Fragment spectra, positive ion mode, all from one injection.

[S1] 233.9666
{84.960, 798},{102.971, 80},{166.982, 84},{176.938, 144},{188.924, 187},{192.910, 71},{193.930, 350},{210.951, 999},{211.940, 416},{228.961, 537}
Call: Likely inorganic or metal-containing ion. Estimated probability 0.80. tR 480 s.

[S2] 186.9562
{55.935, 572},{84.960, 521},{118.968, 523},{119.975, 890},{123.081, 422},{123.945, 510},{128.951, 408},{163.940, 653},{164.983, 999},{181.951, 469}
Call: Likely inorganic or metal-containing ion. This scan alone may not settle the call. Estimated probability 0.78. tR 481 s.

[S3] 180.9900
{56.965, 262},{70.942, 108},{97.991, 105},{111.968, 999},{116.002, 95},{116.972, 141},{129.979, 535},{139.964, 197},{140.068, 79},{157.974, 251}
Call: Likely inorganic or metal-containing ion. Estimated probability 0.80. tR 482 s.

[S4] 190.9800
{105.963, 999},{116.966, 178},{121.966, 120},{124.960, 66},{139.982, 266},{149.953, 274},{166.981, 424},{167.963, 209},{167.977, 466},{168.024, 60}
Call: Likely inorganic or metal-containing ion. Estimated probability 0.80. tR 482 s.

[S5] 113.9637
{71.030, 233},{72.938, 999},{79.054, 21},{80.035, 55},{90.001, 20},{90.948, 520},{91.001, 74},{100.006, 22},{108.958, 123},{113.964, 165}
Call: Probably not a sample metabolite as such: iron adduct ion, FeC2H4NO+. Estimated probability 0.97. tR 483 s.

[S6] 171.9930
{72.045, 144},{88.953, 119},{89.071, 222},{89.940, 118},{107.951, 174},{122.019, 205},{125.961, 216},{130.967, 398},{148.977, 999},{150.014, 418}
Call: Likely inorganic or metal-containing ion. This scan alone may not settle the call. Estimated probability 0.78. tR 484 s.

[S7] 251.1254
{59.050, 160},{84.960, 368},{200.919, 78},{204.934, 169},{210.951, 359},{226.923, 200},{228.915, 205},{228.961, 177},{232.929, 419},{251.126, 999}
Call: Likely inorganic or metal-containing ion. Estimated probability 0.80. tR 484 s.

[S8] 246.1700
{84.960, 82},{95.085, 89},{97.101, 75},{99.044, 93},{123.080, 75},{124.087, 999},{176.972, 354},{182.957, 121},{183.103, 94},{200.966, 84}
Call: Best ion formula, uncertain: C12H24NO4+. This scan alone may not settle the call. tR 484 s.

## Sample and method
Organism or sample type: Homo sapiens
Acquired on: Q Exactive
This injection: method: C18 positive ESI, Q Exactive; material: oral cavity; clinical group: healthy; extract: ethanol-water (9:1)
Study: Amerindians UrbanizationGradient
